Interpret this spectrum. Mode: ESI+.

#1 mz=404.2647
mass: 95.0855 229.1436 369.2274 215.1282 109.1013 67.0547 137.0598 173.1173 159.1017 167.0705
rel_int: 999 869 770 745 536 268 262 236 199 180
ion: [C7H11+] [C12H21O4+] [C20H33O6+ (loss of H2O + NH3)] [C11H19O4+] [C8H13+] [C5H7+] [C8H9O2+] [C9H17O3+] [C8H15O3+] [C9H11O3+]
Result: Best ion formula, uncertain: C20H38NO7+. This scan alone may not settle the call. Estimated probability 0.68. Observed at 294 s.

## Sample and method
Instrument: Q Exactive
Study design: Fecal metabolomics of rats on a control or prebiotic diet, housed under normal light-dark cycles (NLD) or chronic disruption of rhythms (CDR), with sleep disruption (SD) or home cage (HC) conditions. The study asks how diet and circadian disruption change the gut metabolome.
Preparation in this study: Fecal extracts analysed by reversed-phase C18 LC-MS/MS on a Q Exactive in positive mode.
Sample: run type: medium control
Dataset: ONR Primary - Rat - fecal
Tags: ONR, Stool, metabolomics, sleep, GNPS
MassIVE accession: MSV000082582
